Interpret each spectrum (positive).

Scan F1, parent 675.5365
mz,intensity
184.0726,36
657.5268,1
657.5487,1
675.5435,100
Ranked ion formulas (unconfirmed): C45H71O4+ 0.26. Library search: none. RT 5.4 min.

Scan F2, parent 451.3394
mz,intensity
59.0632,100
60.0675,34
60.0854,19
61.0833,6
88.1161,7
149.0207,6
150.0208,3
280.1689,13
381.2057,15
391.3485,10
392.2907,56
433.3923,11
Tentative composition C25H48NaO5+. This ion alone may not settle the call. RT 3.6 min.

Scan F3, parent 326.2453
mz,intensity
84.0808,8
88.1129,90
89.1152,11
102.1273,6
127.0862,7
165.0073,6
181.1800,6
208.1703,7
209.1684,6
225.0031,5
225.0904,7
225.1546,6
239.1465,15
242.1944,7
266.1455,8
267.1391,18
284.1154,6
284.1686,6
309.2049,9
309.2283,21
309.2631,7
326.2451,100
Low-mass fragments fit 102.1273 C6H16N+, 88.1129 C5H14N+, 84.0808 C5H10N+. No formula scored well. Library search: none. RT 18.1 min.

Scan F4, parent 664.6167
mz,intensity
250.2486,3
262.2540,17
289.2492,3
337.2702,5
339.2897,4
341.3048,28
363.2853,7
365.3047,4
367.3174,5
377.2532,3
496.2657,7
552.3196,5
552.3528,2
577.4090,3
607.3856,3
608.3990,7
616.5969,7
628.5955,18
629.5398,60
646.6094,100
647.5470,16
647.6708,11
Neutral losses: H2O to 646.6094, 2 H2O to 628.5955. No formula scored well. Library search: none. RT 8.3 min.

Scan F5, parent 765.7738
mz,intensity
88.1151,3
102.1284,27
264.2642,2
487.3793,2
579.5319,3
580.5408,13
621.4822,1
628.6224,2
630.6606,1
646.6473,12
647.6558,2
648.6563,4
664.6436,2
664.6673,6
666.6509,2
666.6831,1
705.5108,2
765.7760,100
Tentatively the lipid Cer 49:2;O2 (C49H95NO3, [M+NH4]+). What was isolated is the M+2 isotope of that ion. Confidence 0.53. RT 9.0 min.

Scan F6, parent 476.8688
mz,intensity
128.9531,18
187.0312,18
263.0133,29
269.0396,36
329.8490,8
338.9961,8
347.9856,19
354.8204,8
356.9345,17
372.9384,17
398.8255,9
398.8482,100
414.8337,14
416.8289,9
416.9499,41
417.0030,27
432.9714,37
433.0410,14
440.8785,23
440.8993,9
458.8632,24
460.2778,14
Likely inorganic or metal-containing ion. Confidence 0.65. RT 12.0 min.

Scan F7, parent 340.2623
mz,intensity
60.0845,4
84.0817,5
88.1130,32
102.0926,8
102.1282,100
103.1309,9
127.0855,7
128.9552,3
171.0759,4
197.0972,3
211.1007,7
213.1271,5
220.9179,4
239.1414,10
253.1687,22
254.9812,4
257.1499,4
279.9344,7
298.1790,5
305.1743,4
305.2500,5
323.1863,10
Low-mass fragments fit 102.1282 C6H16N+, 88.1130 C5H14N+, 84.0817 C5H10N+. Ranked ion formulas (unconfirmed): C23H34NO+ 0.41. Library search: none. RT 16.9 min.

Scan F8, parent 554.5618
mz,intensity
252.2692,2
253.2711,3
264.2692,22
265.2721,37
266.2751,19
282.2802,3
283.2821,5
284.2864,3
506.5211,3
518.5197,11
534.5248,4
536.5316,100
Tentative composition C34H72N3O2+. This ion alone may not settle the call. Confidence 0.51. RT 7.1 min.
Peak formulas, by exact mass: m/z 264.2692 C18H34N+

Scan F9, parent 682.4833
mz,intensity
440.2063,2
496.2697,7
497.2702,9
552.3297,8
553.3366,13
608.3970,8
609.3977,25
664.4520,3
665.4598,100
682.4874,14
Tentative composition C42H67NO4P+. What was isolated is the M+2 isotope of that ion. Confidence 0.54. RT 7.6 min.

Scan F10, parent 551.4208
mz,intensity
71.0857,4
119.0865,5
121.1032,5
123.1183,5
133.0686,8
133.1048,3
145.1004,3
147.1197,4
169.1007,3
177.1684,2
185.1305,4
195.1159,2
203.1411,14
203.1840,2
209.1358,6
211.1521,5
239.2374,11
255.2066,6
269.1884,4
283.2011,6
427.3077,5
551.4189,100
Low-mass fragments fit 169.1007 C13H13+, 119.0865 C9H11+, 71.0857 C5H11+. No formula scored well. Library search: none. RT 7.9 min.

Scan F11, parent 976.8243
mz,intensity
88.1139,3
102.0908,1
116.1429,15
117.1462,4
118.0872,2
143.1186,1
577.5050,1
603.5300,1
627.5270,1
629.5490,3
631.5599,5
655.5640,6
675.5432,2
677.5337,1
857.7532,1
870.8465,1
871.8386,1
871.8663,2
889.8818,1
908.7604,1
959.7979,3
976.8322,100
Tentative composition C63H110NO6+. Confidence 0.75. RT 10.5 min.
Peak formulas, by exact mass: m/z 629.5490 C41H73O4+ | m/z 655.5640 C43H75O4+ | m/z 675.5432 C41H73NO6+• | m/z 857.7532 C62H97O+ (CH13NO5 lost) | m/z 870.8465 C61H108NO+ (C2H2O5 lost) | m/z 976.8322 precursor

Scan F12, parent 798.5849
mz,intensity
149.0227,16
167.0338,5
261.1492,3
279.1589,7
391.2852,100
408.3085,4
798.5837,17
Ion C48H80NO8+, likely [2M+NH4]+ of C24H38O4; structure open. This ion alone may not settle the call. Confidence 0.72. RT 3.5 min.
Peak formulas, by exact mass: m/z 149.0227 C8H5O3+ | m/z 167.0338 C8H7O4+ | m/z 279.1589 C16H23O4+ | m/z 391.2852 C24H39O4+ | m/z 798.5837 precursor

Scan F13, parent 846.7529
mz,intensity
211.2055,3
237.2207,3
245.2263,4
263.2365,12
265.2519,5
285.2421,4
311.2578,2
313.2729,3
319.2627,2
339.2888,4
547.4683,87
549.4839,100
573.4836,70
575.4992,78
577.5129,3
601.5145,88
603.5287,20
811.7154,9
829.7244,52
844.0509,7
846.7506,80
Ion formula C53H100NO6+; adduct and structure open. This scan alone may not settle the call. RT 10.1 min.

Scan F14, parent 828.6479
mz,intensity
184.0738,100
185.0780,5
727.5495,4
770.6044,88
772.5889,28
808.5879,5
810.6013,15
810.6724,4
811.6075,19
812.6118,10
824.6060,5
Tentative composition C47H91NO8P+. Class: Glycerophospholipids. Confidence 0.90. RT 6.7 min.
Peak formulas, by exact mass: m/z 184.0738 C5H15NO4P+ | m/z 770.6044 C44H85NO7P+ (C3H6O lost) | m/z 772.5889 C43H83NO8P+ (C4H8 lost)

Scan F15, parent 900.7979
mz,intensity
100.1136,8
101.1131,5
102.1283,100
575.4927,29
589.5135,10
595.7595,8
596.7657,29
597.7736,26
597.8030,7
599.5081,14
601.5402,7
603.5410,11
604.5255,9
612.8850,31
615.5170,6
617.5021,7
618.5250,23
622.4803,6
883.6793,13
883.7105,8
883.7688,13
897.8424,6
Tentative composition C57H106NO6+. Confidence 0.89. RT 9.7 min.
Peak formulas, by exact mass: m/z 575.4927 C36H65NO4+• | m/z 601.5402 C36H73O6+ | m/z 618.5250 C39H70O5+•

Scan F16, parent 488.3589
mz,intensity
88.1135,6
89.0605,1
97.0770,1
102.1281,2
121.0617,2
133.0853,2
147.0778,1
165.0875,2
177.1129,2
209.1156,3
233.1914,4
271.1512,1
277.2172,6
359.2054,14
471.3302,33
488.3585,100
Tentatively CC(C)(C)CC(C)(C)c1ccc(OCCOCCOCCOCCOCCOCCO)cc1 or a related isomer (C26H46O7, [M+NH4]+). Class: Benzene and substituted derivatives. Confidence 0.53. RT 17.6 min.
Ranked candidates for C26H46O7 [M+NH4]+: CC(C)(C)CC(C)(C)c1ccc(OCCOCCOCCOCCOCCOCCO)cc1, p=0.45 | not listed, p=0.55
Peak formulas, by exact mass: m/z 233.1914 C16H25O+ | m/z 359.2054 C18H31O7+ (C8H19N lost) | m/z 471.3302 C26H47O7+ (NH3 lost) | m/z 488.3585 precursor

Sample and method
Sample origin: Homo sapiens
This injection: clinical group: healthy control; material: plasma; treatment: peak exercise; method: reversed-phase LC-MS, positive mode, QTOF
Study: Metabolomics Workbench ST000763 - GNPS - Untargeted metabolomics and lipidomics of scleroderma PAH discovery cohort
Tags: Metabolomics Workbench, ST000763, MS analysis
